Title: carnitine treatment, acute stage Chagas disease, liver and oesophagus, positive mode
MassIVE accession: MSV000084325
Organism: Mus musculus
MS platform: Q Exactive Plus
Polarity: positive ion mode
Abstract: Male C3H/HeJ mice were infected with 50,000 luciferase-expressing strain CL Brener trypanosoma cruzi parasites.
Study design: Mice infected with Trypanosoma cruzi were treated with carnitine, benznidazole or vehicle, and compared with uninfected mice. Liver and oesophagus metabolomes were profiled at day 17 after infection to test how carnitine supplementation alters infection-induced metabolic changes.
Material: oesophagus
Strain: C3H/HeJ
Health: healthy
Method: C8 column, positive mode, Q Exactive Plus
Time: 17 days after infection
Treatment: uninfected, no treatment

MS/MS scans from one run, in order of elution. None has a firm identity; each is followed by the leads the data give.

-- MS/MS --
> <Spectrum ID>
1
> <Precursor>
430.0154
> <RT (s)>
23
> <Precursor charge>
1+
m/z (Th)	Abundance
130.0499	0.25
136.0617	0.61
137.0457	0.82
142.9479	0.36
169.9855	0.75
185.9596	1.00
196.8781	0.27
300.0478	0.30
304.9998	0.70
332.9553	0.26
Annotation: By mass alone: 130.0499 C5H8NO3+.

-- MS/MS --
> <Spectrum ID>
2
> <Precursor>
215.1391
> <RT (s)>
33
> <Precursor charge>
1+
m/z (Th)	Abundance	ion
55.0550	0.12	C4H7+
70.0657	0.46	C4H8N+
72.0813	1.00	C4H10N+
84.0812	0.18	C5H10N+
86.0968	0.18	C5H12N+
116.0707	0.38	C5H10NO2+ (C5H9NO lost)
154.9415	0.12
169.0605	0.17
172.9523	0.21
215.1396	0.11	precursor
Annotation: Likely formula C10H18N2O3 ([M+H]+, ion C10H19N2O3+).

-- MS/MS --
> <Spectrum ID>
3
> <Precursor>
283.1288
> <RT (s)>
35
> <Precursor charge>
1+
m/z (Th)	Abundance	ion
69.0705	0.22	C5H9+
70.0657	0.24	C4H8N+
74.0606	0.54	C3H8NO+
84.0812	0.17	C5H10N+
120.0809	0.49	C8H10N+
136.0757	0.25	C8H10NO+
151.0614	0.21	C5H11O5+
152.0565	1.00	C4H10NO5+
153.0406	0.32
182.0811	0.22	C9H12NO3+
Annotation: Likely formula C13H18N2O5 ([M+H]+, ion C13H19N2O5+).

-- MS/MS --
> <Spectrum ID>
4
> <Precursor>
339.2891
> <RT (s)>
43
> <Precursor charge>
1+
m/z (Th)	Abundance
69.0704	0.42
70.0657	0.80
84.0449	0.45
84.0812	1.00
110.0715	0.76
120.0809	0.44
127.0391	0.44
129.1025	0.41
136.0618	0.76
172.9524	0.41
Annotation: By mass alone: 129.1025 C6H13N2O+, 127.0391 C6H7O3+, 120.0809 C8H10N+, 110.0715 C5H8N3+, 84.0812 C5H10N+, 84.0449 C4H6NO+, 70.0657 C4H8N+, 69.0704 C5H9+.

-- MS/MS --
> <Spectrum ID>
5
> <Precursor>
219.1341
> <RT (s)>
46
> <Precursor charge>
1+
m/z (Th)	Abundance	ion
60.0451	1.00	C2H6NO+
86.0969	0.68	C5H12N+
90.0553	0.81	C3H8NO2+
132.1019	0.59	C6H14NO2+ (C3H5NO2 lost)
136.9310	0.29
154.9417	0.59
172.9526	0.78
173.1283	0.26	C8H17N2O2+ (CH2O2 lost)
202.1074	0.24	C9H16NO4+ (NH3 lost)
219.1337	0.22	precursor
Annotation: [M+H]+ of C9H18N2O4; a weak lead is Serylleucine, CC(C)CC(NC(=O)C(N)CO)C(=O)O or something close to it.
Possible structures for C9H18N2O4 [M+H]+ (probability): Serylleucine, CC(C)CC(NC(=O)C(N)CO)C(=O)O 0.19 | Ser-Ile, CCC(C)C(NC(=O)C(N)CO)C(=O)O 0.19 | not listed 0.62

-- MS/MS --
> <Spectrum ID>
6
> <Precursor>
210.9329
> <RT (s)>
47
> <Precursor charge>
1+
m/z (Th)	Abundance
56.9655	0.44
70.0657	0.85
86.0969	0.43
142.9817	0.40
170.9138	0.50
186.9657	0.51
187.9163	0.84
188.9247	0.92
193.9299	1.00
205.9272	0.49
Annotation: Unassigned.

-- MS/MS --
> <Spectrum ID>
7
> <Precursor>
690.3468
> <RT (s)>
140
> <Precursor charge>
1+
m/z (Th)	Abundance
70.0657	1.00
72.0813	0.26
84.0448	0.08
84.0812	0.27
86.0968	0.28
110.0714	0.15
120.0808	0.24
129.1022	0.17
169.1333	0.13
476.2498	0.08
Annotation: By mass alone: 120.0808 C8H10N+, 110.0714 C5H8N3+, 86.0968 C5H12N+, 84.0812 C5H10N+, 84.0448 C4H6NO+, 72.0813 C4H10N+, 70.0657 C4H8N+.

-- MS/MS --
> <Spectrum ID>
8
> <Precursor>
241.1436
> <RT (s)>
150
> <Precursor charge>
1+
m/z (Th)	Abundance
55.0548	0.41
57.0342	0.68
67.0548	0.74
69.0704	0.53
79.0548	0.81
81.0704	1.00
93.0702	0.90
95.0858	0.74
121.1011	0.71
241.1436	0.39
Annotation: Mass differences fit C6H10O4 to 95.0858. By mass alone: 121.1011 C9H13+, 95.0858 C7H11+, 93.0702 C7H9+, 81.0704 C6H9+, 79.0548 C6H7+, 69.0704 C5H9+, 67.0548 C5H7+, 57.0342 C3H5O+, 55.0548 C4H7+.

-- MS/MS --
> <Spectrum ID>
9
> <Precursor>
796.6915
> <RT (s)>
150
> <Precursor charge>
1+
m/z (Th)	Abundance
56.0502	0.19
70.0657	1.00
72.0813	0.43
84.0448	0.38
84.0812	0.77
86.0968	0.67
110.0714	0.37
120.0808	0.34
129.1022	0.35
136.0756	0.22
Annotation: By mass alone: 120.0808 C8H10N+, 110.0714 C5H8N3+, 86.0968 C5H12N+, 84.0812 C5H10N+, 84.0448 C4H6NO+, 72.0813 C4H10N+, 70.0657 C4H8N+, 56.0502 C3H6N+.

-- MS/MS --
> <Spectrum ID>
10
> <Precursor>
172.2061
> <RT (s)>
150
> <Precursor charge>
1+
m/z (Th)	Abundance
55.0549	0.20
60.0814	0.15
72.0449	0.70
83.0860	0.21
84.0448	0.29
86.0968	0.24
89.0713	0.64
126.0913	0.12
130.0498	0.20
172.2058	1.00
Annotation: Likely formula C11H25N ([M+H]+, ion C11H26N+).

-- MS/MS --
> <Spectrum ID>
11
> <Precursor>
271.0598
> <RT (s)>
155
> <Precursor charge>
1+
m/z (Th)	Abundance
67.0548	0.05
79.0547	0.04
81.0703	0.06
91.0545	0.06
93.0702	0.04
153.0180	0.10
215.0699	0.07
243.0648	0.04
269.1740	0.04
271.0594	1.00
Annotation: The ion is C15H11O5+.

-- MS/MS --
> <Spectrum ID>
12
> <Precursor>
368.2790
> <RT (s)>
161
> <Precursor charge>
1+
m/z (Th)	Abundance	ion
55.0550	0.34	C4H7+
67.0548	0.58	C5H7+
79.0547	0.43	C6H7+
81.0704	0.60	C6H9+
93.0702	0.46	C7H9+
95.0858	0.38	C7H11+
105.0702	0.32	C8H9+
107.0858	0.35	C8H11+
308.2576	1.00
368.2799	0.99	precursor
Annotation: The ion is C21H38NO4+.

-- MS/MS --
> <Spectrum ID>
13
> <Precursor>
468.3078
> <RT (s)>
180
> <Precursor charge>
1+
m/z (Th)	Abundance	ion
57.0706	0.32	C4H9+
62.0607	0.63	C2H8NO+
69.0705	0.22	C5H9+
71.0861	0.25	C5H11+
95.0858	0.22	C7H11+
98.9845	0.30	H4O4P+
104.1072	0.33	C5H14NO+
184.0728	0.26	C5H15NO4P+
327.2884	1.00
466.3194	0.30
Annotation: The ion is C22H47NO7P+.

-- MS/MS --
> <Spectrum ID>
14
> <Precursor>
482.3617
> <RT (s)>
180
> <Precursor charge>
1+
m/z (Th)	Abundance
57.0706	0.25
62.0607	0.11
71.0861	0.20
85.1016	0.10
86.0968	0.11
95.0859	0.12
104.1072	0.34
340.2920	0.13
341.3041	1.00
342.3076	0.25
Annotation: The ion is C24H53NO6P+.

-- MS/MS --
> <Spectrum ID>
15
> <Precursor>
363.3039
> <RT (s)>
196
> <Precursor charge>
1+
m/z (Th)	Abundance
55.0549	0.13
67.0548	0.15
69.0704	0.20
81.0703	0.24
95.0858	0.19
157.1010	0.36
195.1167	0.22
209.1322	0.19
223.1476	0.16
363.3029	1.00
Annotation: Candidate ion formulas, none certain: C27H39+, score 0.84. If C27H39+: peaks explained: 209.1322 C16H17+, 195.1167 C15H15+, 157.1010 C12H13+, 95.0858 C7H11+, 81.0703 C6H9+, 69.0704 C5H9+, 67.0548 C5H7+, 55.0549 C4H7+.

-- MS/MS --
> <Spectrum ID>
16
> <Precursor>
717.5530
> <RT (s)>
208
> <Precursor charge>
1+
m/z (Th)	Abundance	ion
60.0815	0.05	C3H10N+
86.0968	0.29	C5H12N+
98.9845	0.03
124.9999	0.20	C2H6O4P+
184.0732	1.00	C5H15NO4P+
185.0768	0.04
Annotation: Tentative composition C39H78N2O7P+.

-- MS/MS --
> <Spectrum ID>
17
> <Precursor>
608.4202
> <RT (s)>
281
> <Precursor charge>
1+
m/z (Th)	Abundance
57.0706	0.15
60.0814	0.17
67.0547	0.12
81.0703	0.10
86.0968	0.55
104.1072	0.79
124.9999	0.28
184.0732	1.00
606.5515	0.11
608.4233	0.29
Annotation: Tentative composition C36H60NNaO3P+. This ion alone may not settle the call.

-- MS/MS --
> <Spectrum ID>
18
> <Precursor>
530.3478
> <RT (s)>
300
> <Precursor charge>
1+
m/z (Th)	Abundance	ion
57.0706	0.19	C4H9+
71.0860	0.12	C5H11+
81.0703	0.11	C6H9+
91.0548	0.20	C7H7+
105.0007	0.30
133.1011	1.00	C10H13+
134.1044	0.12
149.0958	0.20	C10H13O+
189.1122	0.21	C9H17O4+
264.2681	0.11	C18H34N+
Annotation: Likely formula C31H44O6 ([M+NH4]+, ion C31H48NO6+).

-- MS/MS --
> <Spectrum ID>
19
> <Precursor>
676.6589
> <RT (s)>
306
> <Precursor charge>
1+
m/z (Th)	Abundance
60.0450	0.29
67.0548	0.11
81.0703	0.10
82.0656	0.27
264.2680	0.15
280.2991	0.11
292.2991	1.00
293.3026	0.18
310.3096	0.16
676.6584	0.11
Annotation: The ion is C44H86NO3+.

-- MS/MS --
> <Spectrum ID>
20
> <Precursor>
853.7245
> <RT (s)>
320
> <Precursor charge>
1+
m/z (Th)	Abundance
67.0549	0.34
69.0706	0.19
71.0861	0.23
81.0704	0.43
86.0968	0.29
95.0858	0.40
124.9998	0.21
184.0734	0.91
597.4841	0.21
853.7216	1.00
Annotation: By mass alone: 95.0858 C7H11+, 86.0968 C5H12N+, 81.0704 C6H9+, 71.0861 C5H11+, 69.0706 C5H9+, 67.0549 C5H7+.

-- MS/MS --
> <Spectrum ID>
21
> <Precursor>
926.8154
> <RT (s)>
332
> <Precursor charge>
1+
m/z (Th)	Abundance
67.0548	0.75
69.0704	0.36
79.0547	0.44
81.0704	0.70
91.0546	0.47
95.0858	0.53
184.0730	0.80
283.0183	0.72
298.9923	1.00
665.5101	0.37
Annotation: By mass alone: 95.0858 C7H11+, 91.0546 C7H7+, 81.0704 C6H9+, 79.0547 C6H7+, 69.0704 C5H9+, 67.0548 C5H7+.

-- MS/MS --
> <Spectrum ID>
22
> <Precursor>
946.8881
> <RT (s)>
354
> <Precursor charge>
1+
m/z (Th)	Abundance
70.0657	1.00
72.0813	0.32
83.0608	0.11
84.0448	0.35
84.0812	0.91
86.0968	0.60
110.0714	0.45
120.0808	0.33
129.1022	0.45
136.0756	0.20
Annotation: By mass alone: 120.0808 C8H10N+, 110.0714 C5H8N3+, 86.0968 C5H12N+, 84.0812 C5H10N+, 84.0448 C4H6NO+, 83.0608 C4H7N2+, 72.0813 C4H10N+, 70.0657 C4H8N+.

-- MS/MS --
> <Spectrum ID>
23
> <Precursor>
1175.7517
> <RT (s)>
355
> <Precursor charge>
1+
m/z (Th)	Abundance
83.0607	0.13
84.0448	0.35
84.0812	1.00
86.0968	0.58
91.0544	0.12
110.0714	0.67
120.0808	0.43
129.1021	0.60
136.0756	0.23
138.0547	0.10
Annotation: By mass alone: 120.0808 C8H10N+, 110.0714 C5H8N3+, 91.0544 C7H7+, 86.0968 C5H12N+, 84.0812 C5H10N+, 84.0448 C4H6NO+, 83.0607 C4H7N2+.

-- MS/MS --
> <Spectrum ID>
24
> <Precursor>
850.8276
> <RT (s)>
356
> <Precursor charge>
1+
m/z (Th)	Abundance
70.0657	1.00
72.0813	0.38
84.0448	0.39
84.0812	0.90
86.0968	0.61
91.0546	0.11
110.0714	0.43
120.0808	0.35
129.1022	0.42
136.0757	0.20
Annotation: By mass alone: 120.0808 C8H10N+, 110.0714 C5H8N3+, 91.0546 C7H7+, 86.0968 C5H12N+, 84.0812 C5H10N+, 84.0448 C4H6NO+, 72.0813 C4H10N+, 70.0657 C4H8N+.

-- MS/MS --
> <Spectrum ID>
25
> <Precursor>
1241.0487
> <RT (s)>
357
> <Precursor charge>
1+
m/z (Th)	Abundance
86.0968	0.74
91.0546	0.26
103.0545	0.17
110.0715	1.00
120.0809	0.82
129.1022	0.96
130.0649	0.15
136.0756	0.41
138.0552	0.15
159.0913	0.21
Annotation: By mass alone: 159.0913 C10H11N2+, 138.0552 C7H8NO2+, 130.0649 C9H8N+, 120.0809 C8H10N+, 110.0715 C5H8N3+, 103.0545 C8H7+, 91.0546 C7H7+, 86.0968 C5H12N+.

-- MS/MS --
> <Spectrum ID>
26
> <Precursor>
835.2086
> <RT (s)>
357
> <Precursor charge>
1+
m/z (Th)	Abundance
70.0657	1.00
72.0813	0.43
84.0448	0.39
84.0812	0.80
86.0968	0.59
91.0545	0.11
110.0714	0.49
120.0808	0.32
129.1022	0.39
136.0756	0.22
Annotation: By mass alone: 120.0808 C8H10N+, 110.0714 C5H8N3+, 91.0545 C7H7+, 86.0968 C5H12N+, 84.0812 C5H10N+, 84.0448 C4H6NO+, 72.0813 C4H10N+, 70.0657 C4H8N+.

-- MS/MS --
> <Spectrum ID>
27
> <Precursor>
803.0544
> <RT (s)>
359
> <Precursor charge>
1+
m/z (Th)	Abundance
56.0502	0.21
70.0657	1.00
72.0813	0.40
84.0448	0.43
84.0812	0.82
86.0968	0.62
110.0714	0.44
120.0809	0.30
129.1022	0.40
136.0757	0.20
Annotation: By mass alone: 120.0809 C8H10N+, 110.0714 C5H8N3+, 86.0968 C5H12N+, 84.0812 C5H10N+, 84.0448 C4H6NO+, 72.0813 C4H10N+, 70.0657 C4H8N+, 56.0502 C3H6N+.

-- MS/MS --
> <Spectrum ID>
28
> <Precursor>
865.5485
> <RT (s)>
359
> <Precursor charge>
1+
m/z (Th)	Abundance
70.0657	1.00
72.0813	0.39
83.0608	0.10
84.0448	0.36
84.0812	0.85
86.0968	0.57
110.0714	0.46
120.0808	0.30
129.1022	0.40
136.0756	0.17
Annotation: By mass alone: 120.0808 C8H10N+, 110.0714 C5H8N3+, 86.0968 C5H12N+, 84.0812 C5H10N+, 84.0448 C4H6NO+, 83.0608 C4H7N2+, 72.0813 C4H10N+, 70.0657 C4H8N+.

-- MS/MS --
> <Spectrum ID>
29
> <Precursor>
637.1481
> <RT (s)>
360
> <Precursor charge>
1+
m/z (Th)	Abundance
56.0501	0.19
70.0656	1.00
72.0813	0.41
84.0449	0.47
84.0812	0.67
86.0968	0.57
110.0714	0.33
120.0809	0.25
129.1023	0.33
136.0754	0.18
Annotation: By mass alone: 120.0809 C8H10N+, 110.0714 C5H8N3+, 86.0968 C5H12N+, 84.0812 C5H10N+, 84.0449 C4H6NO+, 72.0813 C4H10N+, 70.0656 C4H8N+, 56.0501 C3H6N+.

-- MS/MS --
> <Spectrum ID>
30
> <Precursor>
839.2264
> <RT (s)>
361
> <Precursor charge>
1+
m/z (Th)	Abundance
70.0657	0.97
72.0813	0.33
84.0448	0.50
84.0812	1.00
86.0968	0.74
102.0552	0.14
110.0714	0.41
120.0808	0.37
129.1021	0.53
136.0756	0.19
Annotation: By mass alone: 120.0808 C8H10N+, 110.0714 C5H8N3+, 102.0552 C4H8NO2+, 86.0968 C5H12N+, 84.0812 C5H10N+, 84.0448 C4H6NO+, 72.0813 C4H10N+, 70.0657 C4H8N+.

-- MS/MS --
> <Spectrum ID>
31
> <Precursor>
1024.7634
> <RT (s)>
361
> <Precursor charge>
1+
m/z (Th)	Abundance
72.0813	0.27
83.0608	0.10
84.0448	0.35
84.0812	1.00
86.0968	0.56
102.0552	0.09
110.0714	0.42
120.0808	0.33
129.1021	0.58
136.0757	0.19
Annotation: By mass alone: 120.0808 C8H10N+, 110.0714 C5H8N3+, 102.0552 C4H8NO2+, 86.0968 C5H12N+, 84.0812 C5H10N+, 84.0448 C4H6NO+, 83.0608 C4H7N2+, 72.0813 C4H10N+.

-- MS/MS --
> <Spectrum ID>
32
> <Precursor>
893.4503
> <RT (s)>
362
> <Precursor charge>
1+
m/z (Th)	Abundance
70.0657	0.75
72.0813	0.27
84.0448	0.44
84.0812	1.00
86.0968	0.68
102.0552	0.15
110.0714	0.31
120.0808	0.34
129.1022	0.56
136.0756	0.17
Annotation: By mass alone: 120.0808 C8H10N+, 110.0714 C5H8N3+, 102.0552 C4H8NO2+, 86.0968 C5H12N+, 84.0812 C5H10N+, 84.0448 C4H6NO+, 72.0813 C4H10N+, 70.0657 C4H8N+.

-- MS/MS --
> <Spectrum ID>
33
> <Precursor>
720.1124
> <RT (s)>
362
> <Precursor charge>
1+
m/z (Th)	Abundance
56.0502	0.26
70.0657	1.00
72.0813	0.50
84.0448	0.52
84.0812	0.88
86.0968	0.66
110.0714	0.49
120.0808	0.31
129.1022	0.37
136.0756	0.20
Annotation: By mass alone: 120.0808 C8H10N+, 110.0714 C5H8N3+, 86.0968 C5H12N+, 84.0812 C5H10N+, 84.0448 C4H6NO+, 72.0813 C4H10N+, 70.0657 C4H8N+, 56.0502 C3H6N+.

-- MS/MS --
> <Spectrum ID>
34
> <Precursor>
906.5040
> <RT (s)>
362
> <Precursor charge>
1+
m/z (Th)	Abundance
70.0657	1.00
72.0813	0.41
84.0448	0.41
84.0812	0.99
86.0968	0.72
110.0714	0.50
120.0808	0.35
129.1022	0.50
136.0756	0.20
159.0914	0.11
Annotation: By mass alone: 159.0914 C10H11N2+, 120.0808 C8H10N+, 110.0714 C5H8N3+, 86.0968 C5H12N+, 84.0812 C5H10N+, 84.0448 C4H6NO+, 72.0813 C4H10N+, 70.0657 C4H8N+.
